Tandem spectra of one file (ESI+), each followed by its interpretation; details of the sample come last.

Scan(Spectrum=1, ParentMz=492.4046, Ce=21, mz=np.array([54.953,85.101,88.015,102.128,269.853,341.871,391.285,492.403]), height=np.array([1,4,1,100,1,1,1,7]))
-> Tentatively CCCCCCNC(=O)CCC(C)C1CCC2C3C(O)CC4CC(O)CCC4(C)C3CC(O)C12C (C30H53NO4, [M+H]+). RT 22.1 min.
Annotated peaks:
492.403 = C30H54NO4+ (precursor)
102.128 = C6H16N+
85.101 = C6H13+
Candidates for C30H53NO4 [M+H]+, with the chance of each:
CCCCCCNC(=O)CCC(C)C1CCC2C3C(O)CC4CC(O)CCC4(C)C3CC(O)C12C, p=51%
CCCCCCNC(=O)CCC(C)C1CCC2C3C(O)C(O)C4CC(O)CCC4(C)C3CCC12C (in silico), p=4%
something else, p=45%

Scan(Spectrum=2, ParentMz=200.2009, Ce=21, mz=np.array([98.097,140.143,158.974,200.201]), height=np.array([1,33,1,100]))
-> C12H26NO+; most likely C12H25NO as [M+H]+. No structure assigned. RT 22.1 min.
Annotated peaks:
200.201 = C12H26NO+ (precursor)
140.143 = C9H18N+ (C3H8O lost)

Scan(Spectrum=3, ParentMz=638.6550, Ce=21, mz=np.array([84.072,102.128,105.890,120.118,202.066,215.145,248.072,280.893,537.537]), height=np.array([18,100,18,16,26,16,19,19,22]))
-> Tentative formulas, best first: C40H84N3O2+ (score 0.10, explains 44%). RT 22.1 min.

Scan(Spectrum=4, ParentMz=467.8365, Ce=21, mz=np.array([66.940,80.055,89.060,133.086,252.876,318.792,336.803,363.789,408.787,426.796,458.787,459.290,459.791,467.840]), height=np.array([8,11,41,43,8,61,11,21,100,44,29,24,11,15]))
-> Reads as inorganic or metal-containing ion. The spectrum may be mixed. RT 22.0 min.

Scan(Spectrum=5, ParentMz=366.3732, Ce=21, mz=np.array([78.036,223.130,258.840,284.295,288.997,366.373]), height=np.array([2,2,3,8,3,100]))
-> Best ion formula, uncertain: C24H48NO+. RT 22.1 min.

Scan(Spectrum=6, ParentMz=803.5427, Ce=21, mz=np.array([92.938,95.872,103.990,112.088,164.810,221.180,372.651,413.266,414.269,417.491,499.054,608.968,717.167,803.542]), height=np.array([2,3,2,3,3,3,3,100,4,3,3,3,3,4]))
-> Best ion formula, uncertain: C48H76NaO8+. RT 22.1 min.
Annotated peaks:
803.542 = C48H76NaO8+ (precursor)
413.266 = C24H38NaO4+

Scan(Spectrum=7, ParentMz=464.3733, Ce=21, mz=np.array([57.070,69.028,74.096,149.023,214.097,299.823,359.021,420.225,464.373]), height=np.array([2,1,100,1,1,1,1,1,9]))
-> Best ion formula, uncertain: C28H50NO4+. RT 22.1 min.
Annotated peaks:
464.373 = C28H50NO4+ (precursor)
74.096 = C4H12N+

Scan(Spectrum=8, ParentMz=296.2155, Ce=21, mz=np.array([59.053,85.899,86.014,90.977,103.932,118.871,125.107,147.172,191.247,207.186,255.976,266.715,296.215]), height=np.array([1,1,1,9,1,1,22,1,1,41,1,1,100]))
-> Tentative formulas, best first: C16H30N3S+ (score 0.63, explains 51%). If C16H30N3S+: assigned ions: 207.186 C13H23N2+, 125.107 C7H13N2+. RT 22.1 min.

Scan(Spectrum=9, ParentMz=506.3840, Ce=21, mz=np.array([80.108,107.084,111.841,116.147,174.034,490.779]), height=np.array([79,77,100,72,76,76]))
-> Best ion formula, uncertain: C30H52NO5+. A better scan would help confirm this. Much of the strong signal is not assigned to this ion. RT 22.1 min.

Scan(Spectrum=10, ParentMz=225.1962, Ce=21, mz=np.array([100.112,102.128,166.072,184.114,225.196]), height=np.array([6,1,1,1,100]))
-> C13H25N2O+; most likely C13H24N2O as [M+H]+. No structure assigned. RT 22.1 min.
Annotated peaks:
225.196 = C13H25N2O+ (precursor)
102.128 = C6H16N+
100.112 = C6H14N+
Candidates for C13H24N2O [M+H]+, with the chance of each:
Dicyclohexylurea, O=C(NC1CCCCC1)NC1CCCCC1, p=36%
something else, p=64%

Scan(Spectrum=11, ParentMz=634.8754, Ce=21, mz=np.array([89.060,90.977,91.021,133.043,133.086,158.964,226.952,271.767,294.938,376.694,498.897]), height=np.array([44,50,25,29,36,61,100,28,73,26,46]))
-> Reads as inorganic or metal-containing ion. RT 22.1 min.

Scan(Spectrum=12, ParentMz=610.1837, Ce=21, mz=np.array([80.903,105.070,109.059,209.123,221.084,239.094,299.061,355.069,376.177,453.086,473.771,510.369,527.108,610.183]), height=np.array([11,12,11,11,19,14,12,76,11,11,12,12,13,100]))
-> Reads as siloxane background ion. A better scan would help confirm this. RT 22.1 min.

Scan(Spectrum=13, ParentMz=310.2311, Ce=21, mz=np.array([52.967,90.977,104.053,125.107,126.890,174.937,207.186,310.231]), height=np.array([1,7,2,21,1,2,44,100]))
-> Best ion formula, uncertain: C17H32N3S+. RT 22.0 min.
Annotated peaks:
310.231 = C17H32N3S+ (precursor)
207.186 = C13H23N2+
125.107 = C7H13N2+
104.053 = C4H10NS+
Candidates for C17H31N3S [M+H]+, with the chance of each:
N,N'-dicyclohexylthiomorpholine-4-carboximidamide, C1CCC(N=C(NC2CCCCC2)N2CCSCC2)CC1, p=46%
something else, p=54%

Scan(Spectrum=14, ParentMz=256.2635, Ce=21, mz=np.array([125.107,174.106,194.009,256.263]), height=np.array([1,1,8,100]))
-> The ion is C16H34NO+. Possibly formed in the source. The spectrum may be mixed. RT 22.0 min.

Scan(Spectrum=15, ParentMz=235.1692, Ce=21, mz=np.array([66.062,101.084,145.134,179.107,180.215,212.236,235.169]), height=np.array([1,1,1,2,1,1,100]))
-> C15H23O2+; most likely C15H22O2 as [M+H]+. No structure assigned. RT 22.1 min.

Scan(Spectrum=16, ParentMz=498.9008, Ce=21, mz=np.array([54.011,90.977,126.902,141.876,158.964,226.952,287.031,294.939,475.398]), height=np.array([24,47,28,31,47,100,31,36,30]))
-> Reads as inorganic or metal-containing ion. RT 22.1 min.

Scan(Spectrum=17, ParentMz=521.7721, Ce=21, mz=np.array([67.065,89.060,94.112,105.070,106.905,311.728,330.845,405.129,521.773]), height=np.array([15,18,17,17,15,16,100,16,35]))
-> Unassigned. RT 22.0 min.

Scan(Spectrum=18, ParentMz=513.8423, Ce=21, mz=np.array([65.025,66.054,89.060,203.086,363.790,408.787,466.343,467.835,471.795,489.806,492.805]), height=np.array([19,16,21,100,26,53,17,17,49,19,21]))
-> Reads as inorganic or metal-containing ion. RT 22.0 min.

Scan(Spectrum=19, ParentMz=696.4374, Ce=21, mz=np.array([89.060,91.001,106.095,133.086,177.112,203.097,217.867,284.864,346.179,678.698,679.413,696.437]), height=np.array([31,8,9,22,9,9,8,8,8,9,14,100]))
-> [M+NH4]+ of C30H62O16, probably HO-PEG15-OH, OCCOCCOCCOCCOCCOCCOCCOCCOCCOCCOCCOCCOCCOCCOCCO. RT 22.1 min.
Annotated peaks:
696.437 = C30H66NO16+ (precursor)
679.413 = C30H63O16+ (NH3 lost)
177.112 = C8H17O4+ (*CCOCCOCCOCCO)
133.086 = C6H13O3+ (*CCOCCOCCO)
89.060 = C4H9O2+ (*CCOCCO)
Candidates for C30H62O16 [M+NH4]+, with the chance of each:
HO-PEG15-OH, OCCOCCOCCOCCOCCOCCOCCOCCOCCOCCOCCOCCOCCOCCOCCO, p=84%
something else, p=16%

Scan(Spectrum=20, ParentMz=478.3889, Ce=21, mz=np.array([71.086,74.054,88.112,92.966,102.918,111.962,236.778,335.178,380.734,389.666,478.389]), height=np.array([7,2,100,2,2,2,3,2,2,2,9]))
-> Best ion formula, uncertain: C29H52NO4+. Class: Steroids and steroid derivatives. RT 22.1 min.
Annotated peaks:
478.389 = C29H52NO4+ (precursor)
88.112 = C5H14N+
71.086 = C5H11+

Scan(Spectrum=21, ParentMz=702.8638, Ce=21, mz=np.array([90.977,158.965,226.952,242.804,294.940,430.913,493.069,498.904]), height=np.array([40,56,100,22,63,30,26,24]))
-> Reads as salt cluster ion (C10H10O20Na11+). RT 22.1 min.

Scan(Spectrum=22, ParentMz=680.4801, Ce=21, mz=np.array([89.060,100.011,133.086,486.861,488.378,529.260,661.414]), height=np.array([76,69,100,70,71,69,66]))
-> The ion is C42H67NO4P+. Another ion of the same compound would help confirm this. RT 22.0 min.

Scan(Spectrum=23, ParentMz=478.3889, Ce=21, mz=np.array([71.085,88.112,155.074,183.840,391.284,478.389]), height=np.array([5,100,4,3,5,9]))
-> Best ion formula, uncertain: C29H52NO4+. RT 22.0 min.
Annotated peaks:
478.389 = C29H52NO4+ (precursor)
391.284 = C24H39O4+ (C5H13N lost)
88.112 = C5H14N+
71.085 = C5H11+

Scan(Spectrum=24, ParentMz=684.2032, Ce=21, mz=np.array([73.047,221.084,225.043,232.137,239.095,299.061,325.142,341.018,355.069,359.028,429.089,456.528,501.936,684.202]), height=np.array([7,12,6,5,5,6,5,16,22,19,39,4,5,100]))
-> Reads as siloxane background ion. RT 22.1 min.

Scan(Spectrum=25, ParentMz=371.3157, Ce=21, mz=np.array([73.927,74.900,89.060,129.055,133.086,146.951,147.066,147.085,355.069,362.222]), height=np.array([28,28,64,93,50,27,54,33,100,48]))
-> The ion is C22H43O4+. RT 22.0 min.

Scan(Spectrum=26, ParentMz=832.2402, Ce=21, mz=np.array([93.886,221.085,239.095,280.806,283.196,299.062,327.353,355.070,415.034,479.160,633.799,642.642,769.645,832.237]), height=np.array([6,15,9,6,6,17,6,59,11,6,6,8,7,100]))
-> Reads as siloxane background ion. RT 22.1 min.

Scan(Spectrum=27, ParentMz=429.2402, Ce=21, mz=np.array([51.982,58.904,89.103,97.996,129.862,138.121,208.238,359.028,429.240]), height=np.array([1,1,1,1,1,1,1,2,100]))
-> Reads as siloxane background ion. A better scan would help confirm this. RT 22.1 min.

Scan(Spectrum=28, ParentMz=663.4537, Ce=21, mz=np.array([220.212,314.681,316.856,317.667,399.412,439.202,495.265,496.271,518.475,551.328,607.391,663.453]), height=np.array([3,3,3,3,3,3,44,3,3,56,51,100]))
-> Likely Tris(2,4-di-tert-butylphenyl)phosphate, CC(C)(C)c1ccc(OP(=O)(Oc2ccc(C(C)(C)C)cc2C(C)(C)C)Oc2ccc(C(C)(C)C)cc2C(C)(C)C)c(C(C)(C)C)c1 or a close isomer (C42H63O4P, [M+H]+). Class: Organic phosphoric acids and derivatives. RT 22.0 min.
Annotated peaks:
663.453 = C42H64O4P+ (precursor)
607.391 = C38H56O4P+ (C4H8 lost)
551.328 = C34H48O4P+
495.265 = C30H40O4P+
439.202 = C26H32O4P+
Candidates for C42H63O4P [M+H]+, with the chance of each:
Tris(2,4-di-tert-butylphenyl)phosphate, CC(C)(C)c1ccc(OP(=O)(Oc2ccc(C(C)(C)C)cc2C(C)(C)C)Oc2ccc(C(C)(C)C)cc2C(C)(C)C)c(C(C)(C)C)c1, p=39%
tris(3,5-ditert-butylphenyl) phosphate, CC(C)(C)c1cc(OP(=O)(Oc2cc(C(C)(C)C)cc(C(C)(C)C)c2)Oc2cc(C(C)(C)C)cc(C(C)(C)C)c2)cc(C(C)(C)C)c1, p=4%
something else, p=57%

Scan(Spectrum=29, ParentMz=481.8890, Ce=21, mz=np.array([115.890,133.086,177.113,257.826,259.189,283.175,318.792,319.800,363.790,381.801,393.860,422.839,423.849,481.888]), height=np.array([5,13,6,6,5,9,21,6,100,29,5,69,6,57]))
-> Reads as inorganic or metal-containing ion. RT 22.1 min.

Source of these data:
Source: Homo sapiens; human cytomegalovirus
Mass spectrometer: Thermo Orbitrap Exploris 240
Treatment: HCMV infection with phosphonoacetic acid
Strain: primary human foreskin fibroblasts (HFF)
Time: 72 hours post infection
Dose: 100 ug/mL
Material: cultured primary fibroblast cells
Method: positive mode, reversed phase C18
Data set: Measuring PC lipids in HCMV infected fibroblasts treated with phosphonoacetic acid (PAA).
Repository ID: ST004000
